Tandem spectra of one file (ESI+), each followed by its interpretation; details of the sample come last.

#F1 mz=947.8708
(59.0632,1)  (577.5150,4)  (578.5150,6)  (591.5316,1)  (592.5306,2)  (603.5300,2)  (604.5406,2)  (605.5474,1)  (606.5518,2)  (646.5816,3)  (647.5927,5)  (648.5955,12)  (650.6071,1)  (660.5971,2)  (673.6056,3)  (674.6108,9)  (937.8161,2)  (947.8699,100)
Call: Ion formula probably C60H116NO6+. What was isolated is the M+1 isotope of that ion. Retention 670 s.

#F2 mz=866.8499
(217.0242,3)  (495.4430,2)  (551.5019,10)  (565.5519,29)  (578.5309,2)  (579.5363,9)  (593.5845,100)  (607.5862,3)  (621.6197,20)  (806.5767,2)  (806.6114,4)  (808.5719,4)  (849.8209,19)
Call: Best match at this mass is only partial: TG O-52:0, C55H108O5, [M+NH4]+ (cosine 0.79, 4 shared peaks). Retention 693 s.

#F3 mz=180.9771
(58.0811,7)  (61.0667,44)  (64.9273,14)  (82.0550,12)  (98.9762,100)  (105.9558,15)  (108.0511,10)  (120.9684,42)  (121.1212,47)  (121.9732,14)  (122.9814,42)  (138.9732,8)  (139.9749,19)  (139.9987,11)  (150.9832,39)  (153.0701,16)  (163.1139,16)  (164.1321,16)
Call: Likely inorganic or metal-containing ion. This scan alone may not settle the call. Retention 676 s.

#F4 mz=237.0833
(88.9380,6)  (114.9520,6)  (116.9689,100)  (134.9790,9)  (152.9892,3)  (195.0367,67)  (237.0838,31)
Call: Reads as calcium adduct ion (CaC8H21O3S+). Retention 697 s.

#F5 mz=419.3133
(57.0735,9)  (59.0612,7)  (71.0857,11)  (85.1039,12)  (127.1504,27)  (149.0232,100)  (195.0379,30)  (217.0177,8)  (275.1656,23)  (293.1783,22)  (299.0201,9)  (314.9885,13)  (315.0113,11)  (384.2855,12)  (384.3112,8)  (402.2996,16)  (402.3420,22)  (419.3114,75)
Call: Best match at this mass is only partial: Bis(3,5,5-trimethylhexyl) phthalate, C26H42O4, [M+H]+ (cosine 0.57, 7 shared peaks). By mass alone: 71.0857 C5H11+, 59.0612 C2H7N2+. Retention 677 s.

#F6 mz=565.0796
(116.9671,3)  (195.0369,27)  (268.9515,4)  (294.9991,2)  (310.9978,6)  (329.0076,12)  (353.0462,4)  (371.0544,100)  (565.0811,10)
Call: Ranked ion formulas (unconfirmed): C27H22N2O8PS+, score 0.13. Retention 680 s.

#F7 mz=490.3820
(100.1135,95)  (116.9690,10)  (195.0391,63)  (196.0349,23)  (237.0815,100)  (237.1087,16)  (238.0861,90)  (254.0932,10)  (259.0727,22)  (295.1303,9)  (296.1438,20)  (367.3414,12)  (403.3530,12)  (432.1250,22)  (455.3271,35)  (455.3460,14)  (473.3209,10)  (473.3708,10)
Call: Losses from the precursor: H2O + NH3 to 455.3460. By mass alone: 100.1135 C6H14N+. Retention 706 s.

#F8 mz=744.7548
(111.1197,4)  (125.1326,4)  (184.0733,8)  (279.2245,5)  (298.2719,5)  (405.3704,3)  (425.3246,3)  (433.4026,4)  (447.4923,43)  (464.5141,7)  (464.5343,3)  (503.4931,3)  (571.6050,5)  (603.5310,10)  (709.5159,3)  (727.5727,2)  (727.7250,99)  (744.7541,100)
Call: Likely formula C50H94O2 ([M+NH4]+, ion C50H98NO2+). Retention 691 s.

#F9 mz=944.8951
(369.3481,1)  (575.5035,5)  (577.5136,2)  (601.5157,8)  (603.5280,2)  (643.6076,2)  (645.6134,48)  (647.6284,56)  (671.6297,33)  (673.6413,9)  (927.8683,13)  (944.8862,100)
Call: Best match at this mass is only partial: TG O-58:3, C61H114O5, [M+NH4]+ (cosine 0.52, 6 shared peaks). Retention 696 s.

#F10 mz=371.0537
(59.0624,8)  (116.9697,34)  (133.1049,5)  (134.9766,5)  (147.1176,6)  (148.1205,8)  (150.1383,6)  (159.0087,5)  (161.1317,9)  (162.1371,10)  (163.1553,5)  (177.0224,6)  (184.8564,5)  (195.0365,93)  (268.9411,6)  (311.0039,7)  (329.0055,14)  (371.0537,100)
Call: Likely metal adduct ion. This scan alone may not settle the call. Retention 680 s.

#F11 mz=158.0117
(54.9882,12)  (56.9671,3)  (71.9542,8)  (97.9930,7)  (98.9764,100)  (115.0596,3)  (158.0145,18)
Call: Likely inorganic or metal-containing ion. Retention 679 s.

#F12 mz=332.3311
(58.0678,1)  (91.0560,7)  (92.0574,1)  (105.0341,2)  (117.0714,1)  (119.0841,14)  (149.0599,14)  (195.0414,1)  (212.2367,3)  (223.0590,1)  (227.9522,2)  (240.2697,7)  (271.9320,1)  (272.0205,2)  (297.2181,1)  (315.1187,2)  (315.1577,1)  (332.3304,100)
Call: Ion formula probably C23H42N+. This scan alone may not settle the call. Retention 705 s.

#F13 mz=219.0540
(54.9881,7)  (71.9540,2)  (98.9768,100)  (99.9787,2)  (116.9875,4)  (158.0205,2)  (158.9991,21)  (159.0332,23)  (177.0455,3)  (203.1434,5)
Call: Likely metal adduct ion. Retention 679 s.

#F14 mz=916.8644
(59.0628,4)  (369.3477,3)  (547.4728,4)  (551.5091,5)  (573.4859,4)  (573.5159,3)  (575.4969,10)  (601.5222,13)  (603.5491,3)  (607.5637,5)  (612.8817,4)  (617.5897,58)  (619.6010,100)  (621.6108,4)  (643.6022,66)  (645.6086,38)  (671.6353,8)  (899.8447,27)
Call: Ion formula probably C59H114NO5+. Class: Glycerolipids. Retention 681 s.
Peak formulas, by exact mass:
- 551.5091: C35H67O4+
- 607.5637: C39H75O4+
- 617.5897: C41H77O3+
- 619.6010: C41H79O3+
- 643.6022: C43H79O3+
- 671.6353: C45H83O3+
- 899.8447: C59H111O5+ (loss of NH3)

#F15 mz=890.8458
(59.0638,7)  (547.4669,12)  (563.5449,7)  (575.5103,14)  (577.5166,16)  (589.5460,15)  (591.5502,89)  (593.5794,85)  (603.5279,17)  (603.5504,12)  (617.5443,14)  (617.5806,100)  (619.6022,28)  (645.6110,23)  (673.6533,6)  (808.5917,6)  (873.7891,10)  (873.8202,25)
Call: Ion formula probably C57H112NO5+. Retention 680 s.
Peak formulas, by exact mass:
- 563.5449: C37H71O3+
- 577.5166: C37H69O4+
- 619.6022: C41H79O3+
- 673.6533: C45H85O3+

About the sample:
Organism or sample type: Homo sapiens
Study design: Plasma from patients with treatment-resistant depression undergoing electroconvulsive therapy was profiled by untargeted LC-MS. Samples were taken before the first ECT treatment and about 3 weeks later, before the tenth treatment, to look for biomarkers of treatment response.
Run details: time: baseline before first ECT; material: blood plasma; treatment: electroconvulsive therapy; method: QTOF positive mode; clinical group: treatment-resistant depression
Study: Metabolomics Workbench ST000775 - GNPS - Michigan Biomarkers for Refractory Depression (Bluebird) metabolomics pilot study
